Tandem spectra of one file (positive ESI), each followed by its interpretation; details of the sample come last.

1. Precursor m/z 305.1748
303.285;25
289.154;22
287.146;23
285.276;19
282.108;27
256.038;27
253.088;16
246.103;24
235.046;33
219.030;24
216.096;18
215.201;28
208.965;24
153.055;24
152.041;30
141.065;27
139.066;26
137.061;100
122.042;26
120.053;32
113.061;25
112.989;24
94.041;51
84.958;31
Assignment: Ion formula probably C18H25O4+. This scan alone may not settle the call. Observed at 129 s.

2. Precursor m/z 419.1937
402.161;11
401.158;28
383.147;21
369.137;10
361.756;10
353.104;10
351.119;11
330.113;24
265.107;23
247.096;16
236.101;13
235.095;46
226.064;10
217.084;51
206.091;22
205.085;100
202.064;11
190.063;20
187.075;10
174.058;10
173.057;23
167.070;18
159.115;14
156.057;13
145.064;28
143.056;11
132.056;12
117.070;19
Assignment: Reads as metal adduct ion. Observed at 181 s.

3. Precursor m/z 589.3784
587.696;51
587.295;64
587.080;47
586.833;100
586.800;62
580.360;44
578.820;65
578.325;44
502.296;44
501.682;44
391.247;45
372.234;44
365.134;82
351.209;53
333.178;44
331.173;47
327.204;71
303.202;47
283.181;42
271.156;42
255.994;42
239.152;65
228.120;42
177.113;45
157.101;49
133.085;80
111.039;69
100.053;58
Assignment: Ion formula probably C28H61O8S2+. This spectrum alone may not be enough to confirm it. Observed at 200 s.

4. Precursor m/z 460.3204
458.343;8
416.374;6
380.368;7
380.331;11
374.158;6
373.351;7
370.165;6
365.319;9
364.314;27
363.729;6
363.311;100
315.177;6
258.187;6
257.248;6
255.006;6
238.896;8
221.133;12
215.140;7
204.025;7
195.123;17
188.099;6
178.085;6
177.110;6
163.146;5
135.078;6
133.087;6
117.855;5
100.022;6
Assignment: Ion formula probably C22H47NNaO7+. Another ion of the same compound would help confirm this. Observed at 381 s.
Peak formulas, by exact mass: 363.311: C20H43O5+; 315.177: C14H28NaO6+; 257.248: C16H33O2+; 195.123: C8H19O5+; 177.110: C8H17O4+; 133.087: C6H13O3+

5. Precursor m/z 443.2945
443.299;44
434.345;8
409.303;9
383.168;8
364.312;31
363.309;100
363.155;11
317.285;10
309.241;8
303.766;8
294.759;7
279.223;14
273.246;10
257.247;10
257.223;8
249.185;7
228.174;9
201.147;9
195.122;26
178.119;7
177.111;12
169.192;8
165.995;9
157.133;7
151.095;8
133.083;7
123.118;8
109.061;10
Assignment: Likely formula C22H44O7 ([M+Na]+, ion C22H44NaO7+). Another ion of the same compound would help confirm this. Observed at 381 s.
Peak formulas, by exact mass: 443.299: precursor; 363.309: C20H43O5+; 257.247: C16H33O2+; 257.223: C19H29+; 201.147: C11H21O3+; 195.122: C8H19O5+; 177.111: C8H17O4+; 151.095: C6H15O4+; 123.118: C9H15+; 109.061: C5H10NaO+

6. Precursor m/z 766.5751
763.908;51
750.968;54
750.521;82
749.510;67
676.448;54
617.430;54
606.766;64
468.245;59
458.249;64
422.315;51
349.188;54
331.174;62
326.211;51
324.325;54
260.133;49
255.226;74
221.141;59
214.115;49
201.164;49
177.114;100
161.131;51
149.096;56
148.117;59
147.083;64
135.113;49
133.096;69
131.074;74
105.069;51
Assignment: Ion formula probably C44H81NO7P+. Observed at 383 s.

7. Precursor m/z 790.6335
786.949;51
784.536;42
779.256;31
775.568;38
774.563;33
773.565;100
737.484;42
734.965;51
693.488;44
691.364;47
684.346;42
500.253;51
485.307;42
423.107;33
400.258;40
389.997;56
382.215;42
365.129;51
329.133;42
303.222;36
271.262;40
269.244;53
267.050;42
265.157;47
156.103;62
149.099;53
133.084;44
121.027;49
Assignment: Ion formula probably C44H89NO8P+. This scan alone may not settle the call. Observed at 394 s.

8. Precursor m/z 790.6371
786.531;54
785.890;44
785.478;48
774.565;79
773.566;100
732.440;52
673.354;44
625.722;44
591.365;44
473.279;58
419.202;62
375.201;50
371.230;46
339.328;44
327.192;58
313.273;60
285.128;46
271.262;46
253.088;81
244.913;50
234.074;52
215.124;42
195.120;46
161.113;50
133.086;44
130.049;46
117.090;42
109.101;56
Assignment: Ion formula probably C44H89NO8P+. This scan alone may not settle the call. Observed at 403 s.

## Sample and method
Organism or sample type: Homo sapiens
Instrument: maXis
Material: skin swab
Dataset: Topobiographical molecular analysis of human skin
